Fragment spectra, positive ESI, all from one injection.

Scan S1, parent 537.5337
281.292 <201> C18H37N2+, 282.278 <1000> C18H36NO+, 283.283 <184>, 299.303 <199> C18H39N2O+
Interpretation: [M+H]+ of C34H68N2O2; a weak lead is N-[2-(hexadecanoylamino)ethyl]hexadecanamide, CCCCCCCCCCCCCCCC(=O)NCCNC(=O)CCCCCCCCCCCCCCC or something close to it. Class: Fatty Acyls. (p = 0.66). Observed at 10.4 min.
Chance of each structure for C34H68N2O2 [M+H]+: N-[2-(hexadecanoylamino)ethyl]hexadecanamide, CCCCCCCCCCCCCCCC(=O)NCCNC(=O)CCCCCCCCCCCCCCC, p=0.66; something else, p=0.34

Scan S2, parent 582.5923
216.918 <45>, 281.293 <331> C18H37N2+, 282.276 <1000> C18H36NO+, 283.223 <56>, 283.275 <154> C17H35N2O+, 284.288 <48>, 299.301 <399>, 300.309 <121>,
309.334 <61>, 341.351 <71> C21H45N2O+, 537.520 <66>, 541.420 <49>, 558.016 <55>
Interpretation: Ion formula probably C36H76N3O2+. A better scan would help confirm this. (p = 0.69). Observed at 10.5 min.
Chance of each structure for C36H72N2O2 [M+NH4]+: N-[2-(hexadecanoylamino)ethyl]octadecanamide, CCCCCCCCCCCCCCCCCC(=O)NCCNC(=O)CCCCCCCCCCCCCCC, p=0.30; something else, p=0.70

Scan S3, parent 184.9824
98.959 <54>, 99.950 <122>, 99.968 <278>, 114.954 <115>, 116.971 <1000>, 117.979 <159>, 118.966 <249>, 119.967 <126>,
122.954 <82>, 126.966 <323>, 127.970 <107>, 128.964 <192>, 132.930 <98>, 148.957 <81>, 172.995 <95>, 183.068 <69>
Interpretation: Likely inorganic or metal-containing ion. (p = 0.80). Observed at 11.0 min.

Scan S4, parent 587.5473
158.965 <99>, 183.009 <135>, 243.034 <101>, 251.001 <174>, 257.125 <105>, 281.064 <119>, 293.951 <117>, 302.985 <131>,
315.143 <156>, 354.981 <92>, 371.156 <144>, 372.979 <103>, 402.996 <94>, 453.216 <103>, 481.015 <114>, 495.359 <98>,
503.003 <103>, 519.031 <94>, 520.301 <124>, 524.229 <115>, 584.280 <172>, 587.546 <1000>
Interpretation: The ion is C36H72N2NaO2+. This ion alone may not settle the call. Much of the strong signal is not assigned to this ion. Observed at 11.4 min.

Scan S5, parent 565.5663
117.957 <94>, 143.017 <66>, 153.092 <43> C9H13O2+, 158.959 <58>, 226.953 <102>, 281.293 <119> C18H37N2+, 282.278 <1000> C18H36NO+, 283.280 <116>,
299.308 <134>, 309.325 <83> C20H41N2+, 310.312 <784> C20H40NO+, 311.315 <163>, 327.330 <113>, 359.007 <57>, 391.239 <66>, 393.044 <51>,
396.232 <43>, 417.793 <53>, 548.578 <44>, 562.353 <53>, 563.460 <59>, 565.564 <60> precursor
Interpretation: [M+H]+ of C36H72N2O2; a weak lead is N-[2-(hexadecanoylamino)ethyl]octadecanamide, CCCCCCCCCCCCCCCCCC(=O)NCCNC(=O)CCCCCCCCCCCCCCC or something close to it. A better scan would help confirm this. (p = 0.69). Observed at 11.5 min.
Chance of each structure for C36H72N2O2 [M+H]+: N-[2-(hexadecanoylamino)ethyl]octadecanamide, CCCCCCCCCCCCCCCCCC(=O)NCCNC(=O)CCCCCCCCCCCCCCC, p=0.69; something else, p=0.31

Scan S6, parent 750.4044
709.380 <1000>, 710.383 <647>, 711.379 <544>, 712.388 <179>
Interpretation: Tentative formulas, best first: C39H60NO13+ 0.13. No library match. Observed at 11.6 min.

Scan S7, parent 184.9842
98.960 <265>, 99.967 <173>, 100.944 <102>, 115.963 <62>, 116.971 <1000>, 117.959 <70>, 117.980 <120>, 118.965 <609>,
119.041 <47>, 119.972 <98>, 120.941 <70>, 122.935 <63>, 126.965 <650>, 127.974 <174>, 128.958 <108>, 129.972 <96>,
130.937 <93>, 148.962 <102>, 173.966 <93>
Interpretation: Likely inorganic or metal-containing ion. (p = 0.80). Observed at 11.9 min.

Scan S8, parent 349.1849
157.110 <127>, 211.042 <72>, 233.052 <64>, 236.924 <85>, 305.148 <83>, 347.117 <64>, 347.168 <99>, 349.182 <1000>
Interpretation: Ion formula probably C18H23F2N4O+. A better scan would help confirm this. Observed at 12.1 min.

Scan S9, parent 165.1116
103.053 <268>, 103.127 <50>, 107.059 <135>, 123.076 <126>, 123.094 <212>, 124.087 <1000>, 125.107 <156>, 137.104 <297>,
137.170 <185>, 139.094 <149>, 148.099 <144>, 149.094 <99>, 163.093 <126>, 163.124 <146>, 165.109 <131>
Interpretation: Ion formula probably C8H13N4+. A better scan would help confirm this. Observed at 12.2 min.

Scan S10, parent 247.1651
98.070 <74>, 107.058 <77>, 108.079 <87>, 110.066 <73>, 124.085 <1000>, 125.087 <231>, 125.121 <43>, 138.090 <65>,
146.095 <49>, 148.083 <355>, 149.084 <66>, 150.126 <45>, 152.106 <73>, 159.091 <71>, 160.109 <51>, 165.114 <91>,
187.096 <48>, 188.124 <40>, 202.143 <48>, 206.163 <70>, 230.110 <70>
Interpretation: The ion is C12H19N6+. A better scan would help confirm this. Much of the strong signal is not assigned to this ion. Observed at 12.3 min.

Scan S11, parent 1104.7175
225.945 <96> C3NO11+, 244.093 <106> C7H19NO6P+, 261.032 <111>, 282.273 <90>, 354.752 <99>, 399.741 <151>, 487.713 <109>, 553.521 <108>,
581.631 <114>, 610.556 <85>, 680.641 <150>, 681.536 <135>, 681.651 <184>, 682.633 <1000> C42H84NO5+, 683.627 <713>, 684.628 <91>,
775.487 <100>, 796.825 <141>, 797.446 <91>, 923.267 <99>, 942.666 <85> C48H97NO14P+ (C6H10O5 lost), 1087.296 <88>
Interpretation: Likely formula C54H106NO19P ([M+H]+, ion C54H107NO19P+). A better scan would help confirm this. (p = 0.70). Observed at 12.3 min.
Chance of each structure for C54H106NO19P [M+H]+: MIPC-D (C24), CCCCCCCCCCCCCCCCCCCCCC(O)C(O)C(=O)NC(COP(=O)(O)OC1C(O)C(O)C(O)C(O)C1OC1OC(CO)C(O)C(O)C1O)C(O)C(O)CCCCCCCCCCCCCC, p=0.19; something else, p=0.81

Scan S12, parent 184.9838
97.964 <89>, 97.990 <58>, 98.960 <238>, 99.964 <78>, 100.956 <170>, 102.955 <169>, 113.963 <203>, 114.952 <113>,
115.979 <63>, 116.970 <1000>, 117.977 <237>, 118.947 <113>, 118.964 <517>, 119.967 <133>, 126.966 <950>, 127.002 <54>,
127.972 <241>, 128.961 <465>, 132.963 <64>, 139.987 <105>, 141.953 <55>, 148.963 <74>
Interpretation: Likely inorganic or metal-containing ion. (p = 0.80). Observed at 12.4 min.

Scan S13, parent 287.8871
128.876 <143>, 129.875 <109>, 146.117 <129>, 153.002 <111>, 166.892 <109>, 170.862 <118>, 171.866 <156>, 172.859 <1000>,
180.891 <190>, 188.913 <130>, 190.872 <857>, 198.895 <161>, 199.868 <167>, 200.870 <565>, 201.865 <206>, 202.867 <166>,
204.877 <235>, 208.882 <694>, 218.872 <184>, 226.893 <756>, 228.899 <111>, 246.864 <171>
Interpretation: Likely inorganic or metal-containing ion. (p = 0.80). Observed at 12.5 min.

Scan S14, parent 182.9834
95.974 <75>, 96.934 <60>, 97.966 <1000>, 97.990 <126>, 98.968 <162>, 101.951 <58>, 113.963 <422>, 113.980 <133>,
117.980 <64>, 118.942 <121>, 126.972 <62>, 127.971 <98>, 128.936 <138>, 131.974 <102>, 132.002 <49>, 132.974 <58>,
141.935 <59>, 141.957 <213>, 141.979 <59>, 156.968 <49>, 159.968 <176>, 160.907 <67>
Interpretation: Likely inorganic or metal-containing ion. (p = 0.80). Observed at 12.8 min.

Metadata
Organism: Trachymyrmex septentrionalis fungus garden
MS platform: maXis
Preparation in this study: Fungus garden extracted with DCM:MeOH 2:1; UPLC on Kinetex 1.7 um C18 column (50x2.1 mm) with maXis Q-TOF (Bruker) ESI MS/MS.
Run details: extract: DCM:MeOH 2:1; material: fungus garden; method: C18 UHPLC, maXis Q-TOF ESI
Project: 20180213 NSF FGA metadata MassIVE
